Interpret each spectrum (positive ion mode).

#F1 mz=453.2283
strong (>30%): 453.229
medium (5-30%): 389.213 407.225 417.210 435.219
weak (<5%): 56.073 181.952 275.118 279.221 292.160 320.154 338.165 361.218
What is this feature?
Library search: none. No formula scored well. Losses from the precursor: H2O to 435.219, CH2O2 to 407.225, CH2O2 + H2O to 389.213. Elutes at 1.1 min.

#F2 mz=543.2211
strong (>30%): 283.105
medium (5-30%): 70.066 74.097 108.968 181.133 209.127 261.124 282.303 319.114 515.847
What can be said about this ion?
Tentative composition C28H32N4NaO6+. Elutes at 1.1 min.
Peak assignments: 70.066 C4H8N+; 74.097 C4H12N+; 181.133 C10H17N2O+; 209.127 C9H18N2NaO2+; 261.124 C14H17N2O3+

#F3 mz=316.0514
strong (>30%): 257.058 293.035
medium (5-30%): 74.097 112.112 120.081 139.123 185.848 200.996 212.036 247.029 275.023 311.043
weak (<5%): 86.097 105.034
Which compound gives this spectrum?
Likely iron adduct ion: FeC14H16N2O3+. Elutes at 1.2 min.

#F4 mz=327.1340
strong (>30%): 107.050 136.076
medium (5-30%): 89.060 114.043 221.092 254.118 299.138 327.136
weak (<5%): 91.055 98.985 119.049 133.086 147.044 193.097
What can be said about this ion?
[M+H]+ of C18H18N2O4; probably O=C1NC(Cc2ccc(O)cc2)C(=O)NC1Cc1ccc(O)cc1 or a near isomer. Likely class: Carboxylic acids and derivatives. Elutes at 1.2 min.
Structure candidates for C18H18N2O4 [M+H]+, most likely first: O=C1NC(Cc2ccc(O)cc2)C(=O)NC1Cc1ccc(O)cc1 0.78; other 0.22
Peak assignments: 107.050 C7H7O+; 136.076 C8H10NO+; 221.092 C11H13N2O3+; 254.118 C16H16NO2+; 327.136 C18H19N2O4+ (precursor)

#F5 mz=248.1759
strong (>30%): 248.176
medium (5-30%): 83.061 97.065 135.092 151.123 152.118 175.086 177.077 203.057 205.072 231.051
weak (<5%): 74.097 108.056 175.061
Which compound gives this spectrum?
Tentative composition C14H22N3O+. Another ion of the same compound would help confirm this. Elutes at 1.3 min.

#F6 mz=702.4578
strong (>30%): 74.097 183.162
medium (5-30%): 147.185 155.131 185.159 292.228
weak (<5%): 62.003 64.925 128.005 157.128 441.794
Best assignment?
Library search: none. Formula candidates: C40H64NO9+ 0.52. The first would be C40H63NO9 as [M+H]+. If C40H64NO9+: fragment formulas: 292.228 C18H30NO2+, 74.097 C4H12N+, 62.003 C4N+. Elutes at 1.3 min.

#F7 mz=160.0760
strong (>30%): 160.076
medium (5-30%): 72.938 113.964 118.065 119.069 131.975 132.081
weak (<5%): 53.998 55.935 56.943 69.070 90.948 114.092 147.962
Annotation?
[M+H]+ of C10H9NO; probably Indole-3-acetaldehyde, O=CCc1c[nH]c2ccccc12 or a near isomer. Elutes at 1.4 min.

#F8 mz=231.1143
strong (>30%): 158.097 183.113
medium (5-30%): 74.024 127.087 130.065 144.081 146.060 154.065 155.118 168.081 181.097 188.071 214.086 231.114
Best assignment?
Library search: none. No formula scored well. Small ions: 158.097 C11H12N+, 155.118 C8H15N2O+, 144.081 C10H10N+, 130.065 C9H8N+, 74.024 C2H4NO2+. Often a marker: 130.065 (indole methylene); isomers are possible. Elutes at 1.4 min.

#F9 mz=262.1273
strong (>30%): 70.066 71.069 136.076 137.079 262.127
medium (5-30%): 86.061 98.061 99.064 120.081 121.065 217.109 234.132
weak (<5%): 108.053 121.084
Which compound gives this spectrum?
[M+H]+ of C14H16N2O3; a weak lead is cyclo(tyrosyl-prolyl), O=C1NC(Cc2ccc(O)cc2)C(=O)N2CCCC12 or something close to it. What was isolated is the M+1 isotope of that ion. Elutes at 1.4 min.

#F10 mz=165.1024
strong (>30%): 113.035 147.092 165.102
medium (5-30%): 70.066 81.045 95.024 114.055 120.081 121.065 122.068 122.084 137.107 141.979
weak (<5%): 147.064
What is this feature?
Ion formula C9H13N2O+; adduct and structure open. Elutes at 1.4 min.
Peak assignments: 70.066 C4H8N+; 81.045 C4H5N2+; 95.024 C4H3N2O+; 120.081 C8H10N+; 121.065 C8H9O+; 122.084 C7H10N2+•; 137.107 C8H13N2+; 147.092 C9H11N2+; 165.102 C9H13N2O+ (precursor)

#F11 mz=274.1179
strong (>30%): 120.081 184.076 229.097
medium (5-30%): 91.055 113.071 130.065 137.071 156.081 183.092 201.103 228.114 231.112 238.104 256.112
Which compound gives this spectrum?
Reads as metal adduct ion. Elutes at 1.4 min.

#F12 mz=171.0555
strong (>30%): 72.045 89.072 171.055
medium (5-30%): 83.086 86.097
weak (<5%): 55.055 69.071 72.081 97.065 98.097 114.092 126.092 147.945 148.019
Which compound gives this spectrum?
Tentative composition C10H7N2O+. Another ion of the same compound would help confirm this. Elutes at 1.4 min.

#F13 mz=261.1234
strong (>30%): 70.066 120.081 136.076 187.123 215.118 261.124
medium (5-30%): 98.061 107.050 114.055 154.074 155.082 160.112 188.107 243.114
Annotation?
[M+H]+ of C14H16N2O3; probably cyclo(tyrosyl-prolyl), O=C1NC(Cc2ccc(O)cc2)C(=O)N2CCCC12 or a near isomer. Likely class: Carboxylic acids and derivatives. Elutes at 1.5 min.
Structure candidates for C14H16N2O3 [M+H]+, most likely first: cyclo(tyrosyl-prolyl), O=C1NC(Cc2ccc(O)cc2)C(=O)N2CCCC12 0.87; other 0.13
Peak assignments: 70.066 C4H8N+; 98.061 C5H8NO+; 107.050 C7H7O+; 114.055 C5H8NO2+; 120.081 C8H10N+; 136.076 C8H10NO+; 154.074 C7H10N2O2+•; 155.082 C7H11N2O2+; 160.112 C11H14N+; 187.123 C12H15N2+; 188.107 C12H14NO+; 215.118 C13H15N2O+; 243.114 C14H15N2O2+; 261.124 C14H17N2O3+ (precursor)

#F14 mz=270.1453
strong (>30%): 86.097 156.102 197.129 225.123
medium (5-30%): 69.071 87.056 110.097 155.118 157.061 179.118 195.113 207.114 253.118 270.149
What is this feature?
Tentative composition C12H20N3O4+. Likely class: Carboxylic acids and derivatives. Elutes at 1.5 min.
Peak assignments: 69.071 C5H9+; 86.097 C5H12N+; 87.056 C3H7N2O+; 110.097 C7H12N+; 155.118 C8H15N2O+; 156.102 C8H14NO2+; 157.061 C6H9N2O3+; 179.118 C10H15N2O+; 195.113 C10H15N2O2+; 197.129 C10H17N2O2+; 207.114 C11H15N2O2+; 225.123 C11H17N2O3+; 253.118 C12H17N2O4+; 270.149 C12H20N3O4+ (precursor)

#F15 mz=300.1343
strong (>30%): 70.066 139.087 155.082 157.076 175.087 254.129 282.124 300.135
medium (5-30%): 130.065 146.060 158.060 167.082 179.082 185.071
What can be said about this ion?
[M+H]+ of C16H17N3O3; a weak lead is O=C1C2CC3(O)c4ccccc4NC3N2C(=O)C2CCCN12 or something close to it. Likely class: Indoles and derivatives. Elutes at 1.5 min.
Structure candidates for C16H17N3O3 [M+H]+, most likely first: O=C1C2CC3(O)c4ccccc4NC3N2C(=O)C2CCCN12 0.53; other 0.47
Peak assignments: 70.066 C4H8N+; 130.065 C9H8N+; 139.087 C7H11N2O+; 146.060 C9H8NO+; 155.082 C7H11N2O2+; 157.076 C10H9N2+; 158.060 C10H8NO+; 167.082 C8H11N2O2+; 175.087 C10H11N2O+; 179.082 C9H11N2O2+; 185.071 C11H9N2O+; 254.129 C15H16N3O+; 282.124 C16H16N3O2+; 300.135 C16H18N3O3+ (precursor)

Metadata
Organism or sample type: Bacillus subtilis
Treatment: sulfadimethoxine
Project: ChemProp2-Xenobiotic Metabolism
Accession: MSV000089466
